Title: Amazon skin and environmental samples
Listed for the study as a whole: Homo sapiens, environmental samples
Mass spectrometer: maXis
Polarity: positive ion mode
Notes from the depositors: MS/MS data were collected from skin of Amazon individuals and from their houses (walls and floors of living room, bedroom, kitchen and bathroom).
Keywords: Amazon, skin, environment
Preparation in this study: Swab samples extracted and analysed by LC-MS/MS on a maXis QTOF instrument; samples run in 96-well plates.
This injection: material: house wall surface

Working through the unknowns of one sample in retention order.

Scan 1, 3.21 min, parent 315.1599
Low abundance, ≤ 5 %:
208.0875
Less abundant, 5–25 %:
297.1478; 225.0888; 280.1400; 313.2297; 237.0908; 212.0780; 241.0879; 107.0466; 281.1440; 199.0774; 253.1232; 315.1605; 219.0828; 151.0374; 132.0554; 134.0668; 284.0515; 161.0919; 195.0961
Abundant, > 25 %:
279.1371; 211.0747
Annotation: The ion is C19H23O4+. This scan alone may not settle the call. (p = 0.94).
Peak formulas, by exact mass: 297.1478 C19H21O3+ (loss of H2O); 279.1371 C19H19O2+ (loss of 2 H2O); 253.1232 C17H17O2+ (loss of C2H6O2); 237.0908 C16H13O2+ (loss of C3H10O2); 211.0747 C14H11O2+

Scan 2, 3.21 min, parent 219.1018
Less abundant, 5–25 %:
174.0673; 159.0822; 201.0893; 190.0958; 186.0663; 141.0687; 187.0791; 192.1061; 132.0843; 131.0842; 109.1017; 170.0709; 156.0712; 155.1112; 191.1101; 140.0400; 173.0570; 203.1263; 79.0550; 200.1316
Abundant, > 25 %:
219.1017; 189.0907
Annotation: The ion is C13H15O3+.

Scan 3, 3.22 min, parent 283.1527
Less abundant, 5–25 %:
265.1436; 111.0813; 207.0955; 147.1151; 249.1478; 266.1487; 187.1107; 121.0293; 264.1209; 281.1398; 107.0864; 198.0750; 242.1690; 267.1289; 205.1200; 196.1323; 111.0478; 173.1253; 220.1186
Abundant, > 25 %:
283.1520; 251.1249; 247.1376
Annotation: Best ion formula, uncertain: C15H23O5+. This scan alone may not settle the call.

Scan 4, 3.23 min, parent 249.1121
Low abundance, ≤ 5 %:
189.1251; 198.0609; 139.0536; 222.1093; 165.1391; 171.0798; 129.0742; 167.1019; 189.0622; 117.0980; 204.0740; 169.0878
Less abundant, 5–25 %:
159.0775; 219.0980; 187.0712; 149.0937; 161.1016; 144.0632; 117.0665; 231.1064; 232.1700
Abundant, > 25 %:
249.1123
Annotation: Best ion formula, uncertain: C14H17O4+.

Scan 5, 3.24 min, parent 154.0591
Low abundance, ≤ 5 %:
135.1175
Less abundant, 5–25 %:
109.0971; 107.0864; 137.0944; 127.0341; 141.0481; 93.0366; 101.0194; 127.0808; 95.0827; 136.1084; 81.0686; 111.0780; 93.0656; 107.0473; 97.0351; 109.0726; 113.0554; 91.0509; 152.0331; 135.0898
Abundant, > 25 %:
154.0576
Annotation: Unassigned.

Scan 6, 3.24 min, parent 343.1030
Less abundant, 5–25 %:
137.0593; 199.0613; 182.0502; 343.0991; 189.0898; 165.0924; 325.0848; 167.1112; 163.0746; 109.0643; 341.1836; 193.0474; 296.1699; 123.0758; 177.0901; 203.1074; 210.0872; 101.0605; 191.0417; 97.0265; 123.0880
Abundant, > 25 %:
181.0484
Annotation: Ion C15H19O9+, likely [M+H]+ of C15H18O9; structure open. (p = 0.71).
Peak formulas, by exact mass: 343.0991 C15H19O9+ (precursor); 203.1074 C13H15O2+; 199.0613 C9H11O5+; 189.0898 C12H13O2+; 181.0484 C9H9O4+; 177.0901 C11H13O2+; 163.0746 C10H11O2+; 137.0593 C8H9O2+; 109.0643 C7H9O+; 101.0605 C5H9O2+

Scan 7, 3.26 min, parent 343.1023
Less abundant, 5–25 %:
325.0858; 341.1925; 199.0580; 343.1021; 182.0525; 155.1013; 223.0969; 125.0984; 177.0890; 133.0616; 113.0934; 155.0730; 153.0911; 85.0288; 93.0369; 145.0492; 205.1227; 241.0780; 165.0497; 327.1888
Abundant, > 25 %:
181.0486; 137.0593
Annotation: Best ion formula, uncertain: C15H19O9+. (p = 0.79).
Peak formulas, by exact mass: 343.1021 C15H19O9+ (precursor); 223.0969 C12H15O4+; 181.0486 C9H9O4+; 153.0911 C9H13O2+; 145.0492 C6H9O4+; 137.0593 C8H9O2+; 85.0288 C4H5O2+

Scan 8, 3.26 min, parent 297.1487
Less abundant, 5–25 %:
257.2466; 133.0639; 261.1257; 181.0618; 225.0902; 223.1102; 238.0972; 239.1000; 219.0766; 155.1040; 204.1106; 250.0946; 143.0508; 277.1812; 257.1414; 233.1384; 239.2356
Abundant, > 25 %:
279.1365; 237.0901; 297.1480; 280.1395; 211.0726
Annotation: Ion C19H21O3+, likely [M+H]+ of C19H20O3; structure open.

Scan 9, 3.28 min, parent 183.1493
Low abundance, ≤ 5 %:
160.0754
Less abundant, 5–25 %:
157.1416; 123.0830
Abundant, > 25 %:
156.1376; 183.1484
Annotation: Ion C10H19N2O+, likely [M+H]+ of C10H18N2O; structure open. This scan alone may not settle the call. (p = 0.86).
Peak formulas, by exact mass: 183.1484 C10H19N2O+ (precursor); 156.1376 C9H18NO+ (loss of HCN)

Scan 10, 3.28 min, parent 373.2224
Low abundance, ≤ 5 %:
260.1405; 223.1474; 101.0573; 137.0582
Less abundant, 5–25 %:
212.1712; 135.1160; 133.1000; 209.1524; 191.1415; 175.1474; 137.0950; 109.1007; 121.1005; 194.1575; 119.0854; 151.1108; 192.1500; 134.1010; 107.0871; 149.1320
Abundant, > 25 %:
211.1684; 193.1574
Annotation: [M+H]+ of C19H32O7; a weak lead is CC1=C(CCC(C)OC2OC(CO)C(O)C(O)C2O)C(C)(C)CC(=O)C1 or something close to it. Class: Fatty Acyls. (p = 0.53).
Chance of each structure for C19H32O7 [M+H]+: CC1=C(CCC(C)OC2OC(CO)C(O)C(O)C2O)C(C)(C)CC(=O)C1 53%; none of these 47%
Peak formulas, by exact mass: 223.1474 C17H19+; 211.1684 C13H23O2+; 209.1524 C13H21O2+; 193.1574 C13H21O+; 175.1474 C13H19+; 151.1108 C10H15O+; 149.1320 C11H17+; 135.1160 C10H15+; 121.1005 C9H13+; 119.0854 C9H11+; 109.1007 C8H13+

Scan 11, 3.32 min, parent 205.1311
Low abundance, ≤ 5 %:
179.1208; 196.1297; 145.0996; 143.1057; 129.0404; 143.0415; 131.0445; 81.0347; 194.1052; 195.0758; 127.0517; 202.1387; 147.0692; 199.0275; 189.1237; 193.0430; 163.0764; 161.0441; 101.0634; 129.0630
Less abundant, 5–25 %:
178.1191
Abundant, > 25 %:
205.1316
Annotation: The ion is C10H18N2NaO+. Another ion of the same compound would help confirm this.

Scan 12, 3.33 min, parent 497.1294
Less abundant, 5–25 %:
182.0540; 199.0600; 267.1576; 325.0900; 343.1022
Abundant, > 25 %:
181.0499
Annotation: Ion C22H25O13+, likely [M+H]+ of C22H24O13; structure open. Class: Tannins. (p = 0.97).
Chance of each structure for C22H24O13 [M+H]+: COc1cc(C(=O)OCC2OC(Oc3ccc(O)c(C(=O)O)c3)C(O)C(O)C2O)cc(OC)c1O 24%; none of these 76%
Peak formulas, by exact mass: 343.1022 C15H19O9+; 325.0900 C15H17O8+; 199.0600 C9H11O5+; 181.0499 C9H9O4+

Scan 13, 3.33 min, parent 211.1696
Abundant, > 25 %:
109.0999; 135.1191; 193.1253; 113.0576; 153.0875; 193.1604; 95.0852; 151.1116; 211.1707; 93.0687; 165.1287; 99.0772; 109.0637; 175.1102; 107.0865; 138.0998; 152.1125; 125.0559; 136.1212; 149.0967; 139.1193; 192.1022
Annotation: The ion is C13H23O2+. This scan alone may not settle the call. Much of the strong signal is not assigned to this ion.

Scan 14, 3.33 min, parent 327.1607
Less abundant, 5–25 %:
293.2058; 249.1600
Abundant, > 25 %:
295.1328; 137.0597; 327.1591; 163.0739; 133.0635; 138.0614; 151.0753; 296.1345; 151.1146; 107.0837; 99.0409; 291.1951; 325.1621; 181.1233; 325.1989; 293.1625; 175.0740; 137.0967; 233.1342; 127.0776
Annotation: Ion C20H23O4+, likely [M+H]+ of C20H22O4; structure open. Much of the strong signal is not assigned to this ion.

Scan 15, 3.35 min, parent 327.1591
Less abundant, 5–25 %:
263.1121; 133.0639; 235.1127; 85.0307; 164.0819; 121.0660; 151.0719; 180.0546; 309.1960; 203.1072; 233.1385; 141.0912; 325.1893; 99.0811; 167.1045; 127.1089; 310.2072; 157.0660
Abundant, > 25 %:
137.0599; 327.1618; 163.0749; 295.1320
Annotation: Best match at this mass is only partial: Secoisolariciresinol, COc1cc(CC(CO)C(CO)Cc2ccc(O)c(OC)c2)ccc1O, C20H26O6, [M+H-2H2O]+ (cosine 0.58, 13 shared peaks). Neutral losses: CH4O to 295.1320. By mass alone: 99.0811 C6H11O+.

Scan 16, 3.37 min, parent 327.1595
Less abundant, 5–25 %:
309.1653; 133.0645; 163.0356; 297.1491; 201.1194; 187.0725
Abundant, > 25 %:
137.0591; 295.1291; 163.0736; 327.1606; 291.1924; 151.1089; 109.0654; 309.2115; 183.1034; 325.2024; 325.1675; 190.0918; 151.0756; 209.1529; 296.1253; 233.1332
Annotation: Ion C20H23O4+, likely [M+H]+ of C20H22O4; structure open. Much of the strong signal is not assigned to this ion.

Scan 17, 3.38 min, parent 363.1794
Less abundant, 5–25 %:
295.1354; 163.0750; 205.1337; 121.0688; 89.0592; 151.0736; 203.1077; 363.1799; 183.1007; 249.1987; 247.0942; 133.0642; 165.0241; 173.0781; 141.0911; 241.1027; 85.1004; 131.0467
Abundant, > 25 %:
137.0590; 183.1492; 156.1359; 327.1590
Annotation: Ion C20H27O6+, likely [M+H]+ of C20H26O6; structure open. Much of the strong signal is not assigned to this ion.

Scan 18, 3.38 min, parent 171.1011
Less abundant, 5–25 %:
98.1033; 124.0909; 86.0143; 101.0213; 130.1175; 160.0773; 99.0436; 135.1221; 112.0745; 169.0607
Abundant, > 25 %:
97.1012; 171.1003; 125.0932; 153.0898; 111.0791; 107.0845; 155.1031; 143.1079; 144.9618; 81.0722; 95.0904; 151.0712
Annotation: Best ion formula, uncertain: C9H15O3+. Much of the strong signal is not assigned to this ion.

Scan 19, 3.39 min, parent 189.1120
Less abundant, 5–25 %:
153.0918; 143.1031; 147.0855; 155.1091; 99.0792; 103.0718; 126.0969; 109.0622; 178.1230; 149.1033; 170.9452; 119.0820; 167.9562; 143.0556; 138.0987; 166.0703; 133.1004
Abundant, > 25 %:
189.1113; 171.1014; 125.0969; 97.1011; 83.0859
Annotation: The ion is C9H17O4+.

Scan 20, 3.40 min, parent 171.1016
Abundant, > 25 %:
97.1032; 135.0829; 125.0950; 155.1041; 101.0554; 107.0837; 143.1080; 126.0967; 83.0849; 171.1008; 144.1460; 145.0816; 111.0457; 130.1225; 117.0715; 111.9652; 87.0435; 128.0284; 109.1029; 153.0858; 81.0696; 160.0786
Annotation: Best ion formula, uncertain: C9H15O3+. Much of the strong signal is not assigned to this ion.

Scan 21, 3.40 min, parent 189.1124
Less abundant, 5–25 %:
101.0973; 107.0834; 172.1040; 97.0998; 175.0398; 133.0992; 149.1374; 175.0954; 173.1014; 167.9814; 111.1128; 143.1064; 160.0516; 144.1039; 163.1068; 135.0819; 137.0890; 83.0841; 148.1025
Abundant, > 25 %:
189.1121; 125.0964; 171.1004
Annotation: The ion is C9H17O4+.

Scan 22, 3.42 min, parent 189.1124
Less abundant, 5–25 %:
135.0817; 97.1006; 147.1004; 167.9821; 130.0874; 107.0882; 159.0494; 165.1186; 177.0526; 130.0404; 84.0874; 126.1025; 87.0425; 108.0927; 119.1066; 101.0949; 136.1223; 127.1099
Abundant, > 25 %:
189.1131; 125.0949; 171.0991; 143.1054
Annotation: The ion is C9H17O4+. This scan alone may not settle the call.
